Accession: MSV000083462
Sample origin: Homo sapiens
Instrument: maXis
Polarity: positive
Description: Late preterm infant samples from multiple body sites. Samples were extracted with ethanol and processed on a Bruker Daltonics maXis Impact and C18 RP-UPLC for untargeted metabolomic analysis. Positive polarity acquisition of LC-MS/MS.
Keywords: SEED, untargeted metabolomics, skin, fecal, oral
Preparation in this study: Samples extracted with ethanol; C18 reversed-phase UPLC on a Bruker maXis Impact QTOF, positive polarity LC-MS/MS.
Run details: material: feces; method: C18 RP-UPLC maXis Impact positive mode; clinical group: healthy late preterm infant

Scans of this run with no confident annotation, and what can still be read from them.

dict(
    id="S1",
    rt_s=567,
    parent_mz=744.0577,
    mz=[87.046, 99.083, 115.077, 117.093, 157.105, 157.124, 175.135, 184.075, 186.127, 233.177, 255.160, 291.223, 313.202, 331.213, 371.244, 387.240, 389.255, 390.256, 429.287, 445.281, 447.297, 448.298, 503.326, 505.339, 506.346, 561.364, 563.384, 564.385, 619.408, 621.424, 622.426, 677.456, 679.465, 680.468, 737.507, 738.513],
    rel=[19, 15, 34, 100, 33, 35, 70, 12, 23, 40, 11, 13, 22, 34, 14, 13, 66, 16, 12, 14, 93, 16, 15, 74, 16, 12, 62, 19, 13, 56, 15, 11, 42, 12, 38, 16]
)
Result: By mass alone: 157.124 C9H17O2+, 117.093 C6H13O2+, 115.077 C6H11O2+. No confident formula. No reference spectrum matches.

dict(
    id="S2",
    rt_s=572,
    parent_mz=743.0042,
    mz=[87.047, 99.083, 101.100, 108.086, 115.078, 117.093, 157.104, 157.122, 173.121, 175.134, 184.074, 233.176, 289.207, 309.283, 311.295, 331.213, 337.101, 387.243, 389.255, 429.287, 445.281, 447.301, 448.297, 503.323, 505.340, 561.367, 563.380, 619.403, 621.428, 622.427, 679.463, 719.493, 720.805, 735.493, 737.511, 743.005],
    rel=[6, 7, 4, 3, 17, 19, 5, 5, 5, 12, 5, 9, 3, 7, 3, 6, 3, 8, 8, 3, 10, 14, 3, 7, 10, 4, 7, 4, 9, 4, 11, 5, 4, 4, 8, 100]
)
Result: By mass alone: 157.104 C12H13+, 117.093 C6H13O2+. No confident formula. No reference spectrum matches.

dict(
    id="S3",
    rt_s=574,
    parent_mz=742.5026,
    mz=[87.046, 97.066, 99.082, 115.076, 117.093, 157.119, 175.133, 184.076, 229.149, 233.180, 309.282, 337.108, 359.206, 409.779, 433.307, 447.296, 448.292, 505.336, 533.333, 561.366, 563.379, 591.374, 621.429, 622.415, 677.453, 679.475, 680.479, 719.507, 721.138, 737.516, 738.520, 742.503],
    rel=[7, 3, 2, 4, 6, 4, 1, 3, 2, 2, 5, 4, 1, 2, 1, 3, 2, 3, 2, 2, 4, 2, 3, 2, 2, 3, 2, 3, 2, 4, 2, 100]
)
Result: By mass alone: 117.093 C6H13O2+, 97.066 C6H9O+, 87.046 C4H7O2+. No confident formula. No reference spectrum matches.

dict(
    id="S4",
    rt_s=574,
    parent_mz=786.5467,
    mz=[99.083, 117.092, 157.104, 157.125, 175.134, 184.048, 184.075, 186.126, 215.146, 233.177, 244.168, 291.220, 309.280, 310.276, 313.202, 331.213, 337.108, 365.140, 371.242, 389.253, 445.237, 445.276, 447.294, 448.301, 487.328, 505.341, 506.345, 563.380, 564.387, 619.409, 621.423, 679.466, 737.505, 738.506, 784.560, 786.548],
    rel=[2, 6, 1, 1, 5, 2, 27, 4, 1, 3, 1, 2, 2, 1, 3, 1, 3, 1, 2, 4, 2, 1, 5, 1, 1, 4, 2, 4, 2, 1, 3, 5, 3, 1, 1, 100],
    assignment=["C6H11O+", "C6H13O2+", "", "", "C9H19O3+", "", "", "C11H17NNa+", "C15H19O+", "C12H25O4+", "C14H23NNaO+", "", "", "", "", "", "", "", "", "", "", "", "", "", "", "", "", "", "", "", "", "", "", "", "", "precursor"]
)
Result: Best ion formula, uncertain: C44H78NNaO7P+. This ion alone may not settle the call.

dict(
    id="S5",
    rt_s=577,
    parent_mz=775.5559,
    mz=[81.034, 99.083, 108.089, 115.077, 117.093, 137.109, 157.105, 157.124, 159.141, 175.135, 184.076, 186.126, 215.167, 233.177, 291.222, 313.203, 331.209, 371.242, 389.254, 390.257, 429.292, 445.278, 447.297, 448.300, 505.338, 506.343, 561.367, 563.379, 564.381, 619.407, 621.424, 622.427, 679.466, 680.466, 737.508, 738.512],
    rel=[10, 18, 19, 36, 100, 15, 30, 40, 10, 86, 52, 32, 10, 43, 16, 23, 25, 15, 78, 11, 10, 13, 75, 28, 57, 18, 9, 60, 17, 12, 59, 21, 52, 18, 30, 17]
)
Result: By mass alone: 137.109 C8H13N2+, 117.093 C6H13O2+, 115.077 C6H11O2+. No confident formula. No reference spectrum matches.

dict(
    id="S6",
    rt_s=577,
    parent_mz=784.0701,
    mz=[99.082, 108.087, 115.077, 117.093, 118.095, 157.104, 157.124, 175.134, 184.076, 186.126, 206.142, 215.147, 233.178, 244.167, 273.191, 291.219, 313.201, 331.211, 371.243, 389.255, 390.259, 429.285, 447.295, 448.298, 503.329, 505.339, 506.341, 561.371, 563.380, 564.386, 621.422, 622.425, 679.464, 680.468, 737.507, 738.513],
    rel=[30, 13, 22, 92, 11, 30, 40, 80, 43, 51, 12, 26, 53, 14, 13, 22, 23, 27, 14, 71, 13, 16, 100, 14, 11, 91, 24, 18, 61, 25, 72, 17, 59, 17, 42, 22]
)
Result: By mass alone: 117.093 C6H13O2+, 115.077 C6H11O2+, 99.082 C6H11O+. No confident formula. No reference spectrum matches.

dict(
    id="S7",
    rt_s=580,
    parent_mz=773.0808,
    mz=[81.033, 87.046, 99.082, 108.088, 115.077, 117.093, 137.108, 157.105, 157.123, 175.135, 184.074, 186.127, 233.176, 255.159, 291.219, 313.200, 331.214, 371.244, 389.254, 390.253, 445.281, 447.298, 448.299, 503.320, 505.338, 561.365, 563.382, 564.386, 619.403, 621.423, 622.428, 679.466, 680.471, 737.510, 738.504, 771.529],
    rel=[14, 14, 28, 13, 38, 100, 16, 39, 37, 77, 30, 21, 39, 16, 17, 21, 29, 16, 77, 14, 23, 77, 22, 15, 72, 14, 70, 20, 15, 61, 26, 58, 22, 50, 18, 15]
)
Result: By mass alone: 117.093 C6H13O2+, 115.077 C6H11O2+, 87.046 C4H7O2+. No confident formula. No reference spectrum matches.

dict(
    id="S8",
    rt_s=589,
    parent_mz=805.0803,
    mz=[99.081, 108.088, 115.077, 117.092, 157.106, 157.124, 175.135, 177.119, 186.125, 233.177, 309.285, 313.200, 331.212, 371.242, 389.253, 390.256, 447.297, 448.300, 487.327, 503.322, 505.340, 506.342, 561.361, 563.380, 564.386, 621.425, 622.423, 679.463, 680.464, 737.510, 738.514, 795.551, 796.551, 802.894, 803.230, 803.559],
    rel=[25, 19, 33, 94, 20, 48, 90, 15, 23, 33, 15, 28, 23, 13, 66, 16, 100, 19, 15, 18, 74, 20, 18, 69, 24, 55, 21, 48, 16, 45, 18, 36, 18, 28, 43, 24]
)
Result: By mass alone: 115.077 C6H11O2+. No confident formula. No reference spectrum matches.

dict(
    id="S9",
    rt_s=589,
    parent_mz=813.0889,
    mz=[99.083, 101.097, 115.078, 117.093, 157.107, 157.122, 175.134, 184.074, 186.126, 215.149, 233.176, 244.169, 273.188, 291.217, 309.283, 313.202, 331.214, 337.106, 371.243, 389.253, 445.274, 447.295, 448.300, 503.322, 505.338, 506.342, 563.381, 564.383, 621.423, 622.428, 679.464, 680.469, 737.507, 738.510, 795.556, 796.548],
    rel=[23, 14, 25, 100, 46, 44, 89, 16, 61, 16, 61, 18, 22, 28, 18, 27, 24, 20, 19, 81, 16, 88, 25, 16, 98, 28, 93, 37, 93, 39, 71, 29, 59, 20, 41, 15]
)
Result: By mass alone: 117.093 C6H13O2+, 115.078 C6H11O2+. No confident formula. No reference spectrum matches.

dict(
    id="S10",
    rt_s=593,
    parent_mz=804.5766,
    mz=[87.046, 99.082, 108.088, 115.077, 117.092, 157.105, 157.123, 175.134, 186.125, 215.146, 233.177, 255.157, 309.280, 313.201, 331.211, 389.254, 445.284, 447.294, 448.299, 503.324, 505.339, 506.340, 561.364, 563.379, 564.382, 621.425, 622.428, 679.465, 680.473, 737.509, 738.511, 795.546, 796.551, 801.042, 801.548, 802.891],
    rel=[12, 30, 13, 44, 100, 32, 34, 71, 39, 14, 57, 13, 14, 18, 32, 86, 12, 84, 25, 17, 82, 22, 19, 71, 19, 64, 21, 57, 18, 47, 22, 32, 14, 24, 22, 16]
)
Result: By mass alone: 99.082 C6H11O+, 87.046 C4H7O2+. No confident formula. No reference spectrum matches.

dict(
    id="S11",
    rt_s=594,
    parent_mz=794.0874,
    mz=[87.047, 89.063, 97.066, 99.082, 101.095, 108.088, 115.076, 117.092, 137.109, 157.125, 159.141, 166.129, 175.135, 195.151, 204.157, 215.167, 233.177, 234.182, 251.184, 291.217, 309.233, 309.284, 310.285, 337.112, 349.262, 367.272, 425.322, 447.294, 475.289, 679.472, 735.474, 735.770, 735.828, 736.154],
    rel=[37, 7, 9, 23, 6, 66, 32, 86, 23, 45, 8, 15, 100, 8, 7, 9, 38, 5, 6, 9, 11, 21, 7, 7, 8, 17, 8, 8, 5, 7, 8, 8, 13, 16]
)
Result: By mass alone: 157.125 C9H17O2+, 137.109 C8H13N2+, 97.066 C6H9O+. No confident formula. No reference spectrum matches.

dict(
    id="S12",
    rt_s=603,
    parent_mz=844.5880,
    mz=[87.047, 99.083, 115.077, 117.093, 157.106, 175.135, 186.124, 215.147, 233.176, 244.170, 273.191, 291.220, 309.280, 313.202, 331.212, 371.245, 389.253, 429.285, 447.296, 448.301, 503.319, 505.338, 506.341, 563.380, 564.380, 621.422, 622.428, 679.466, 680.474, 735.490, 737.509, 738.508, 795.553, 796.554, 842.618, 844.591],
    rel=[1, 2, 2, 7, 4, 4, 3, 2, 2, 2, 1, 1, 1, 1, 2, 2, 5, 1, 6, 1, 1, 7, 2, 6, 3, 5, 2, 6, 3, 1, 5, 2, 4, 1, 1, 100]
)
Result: By mass alone: 117.093 C6H13O2+, 115.077 C6H11O2+. No confident formula. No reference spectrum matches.

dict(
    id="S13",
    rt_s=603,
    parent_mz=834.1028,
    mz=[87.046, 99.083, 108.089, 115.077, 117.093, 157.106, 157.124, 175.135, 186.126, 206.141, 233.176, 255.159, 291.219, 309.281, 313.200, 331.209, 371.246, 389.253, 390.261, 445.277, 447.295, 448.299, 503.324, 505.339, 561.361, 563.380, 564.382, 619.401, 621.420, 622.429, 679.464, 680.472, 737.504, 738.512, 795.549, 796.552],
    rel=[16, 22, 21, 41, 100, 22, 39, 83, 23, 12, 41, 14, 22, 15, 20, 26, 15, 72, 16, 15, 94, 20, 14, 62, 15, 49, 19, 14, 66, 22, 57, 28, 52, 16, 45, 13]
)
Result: By mass alone: 115.077 C6H11O2+, 87.046 C4H7O2+. No confident formula. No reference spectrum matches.

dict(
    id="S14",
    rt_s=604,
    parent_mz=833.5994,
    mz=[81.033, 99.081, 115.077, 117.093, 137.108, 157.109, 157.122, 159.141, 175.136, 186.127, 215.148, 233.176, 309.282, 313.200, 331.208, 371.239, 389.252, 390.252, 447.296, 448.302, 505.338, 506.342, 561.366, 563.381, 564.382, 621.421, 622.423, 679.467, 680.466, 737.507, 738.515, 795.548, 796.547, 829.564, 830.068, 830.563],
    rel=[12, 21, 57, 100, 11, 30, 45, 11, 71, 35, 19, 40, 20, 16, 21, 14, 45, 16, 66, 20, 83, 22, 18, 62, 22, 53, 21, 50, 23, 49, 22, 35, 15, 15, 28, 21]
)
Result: By mass alone: 117.093 C6H13O2+, 115.077 C6H11O2+. No confident formula. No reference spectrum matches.

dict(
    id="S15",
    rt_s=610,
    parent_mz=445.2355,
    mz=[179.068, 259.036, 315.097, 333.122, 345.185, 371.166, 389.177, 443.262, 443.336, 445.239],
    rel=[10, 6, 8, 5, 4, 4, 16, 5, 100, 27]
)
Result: Best ion formula, uncertain: C20H39NaO7P+. This ion alone may not settle the call. Some main peaks are unassigned, so the spectrum may be mixed.

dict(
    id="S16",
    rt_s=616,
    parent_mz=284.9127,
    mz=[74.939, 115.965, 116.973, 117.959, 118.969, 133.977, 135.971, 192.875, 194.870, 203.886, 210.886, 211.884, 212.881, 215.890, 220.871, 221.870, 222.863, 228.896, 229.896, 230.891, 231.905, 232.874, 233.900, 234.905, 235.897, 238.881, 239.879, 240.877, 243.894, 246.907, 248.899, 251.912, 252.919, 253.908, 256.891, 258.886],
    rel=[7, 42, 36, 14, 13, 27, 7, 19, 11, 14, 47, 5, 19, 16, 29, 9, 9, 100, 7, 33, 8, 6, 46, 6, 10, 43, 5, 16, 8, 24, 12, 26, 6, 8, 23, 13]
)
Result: Reads as inorganic or metal-containing ion.
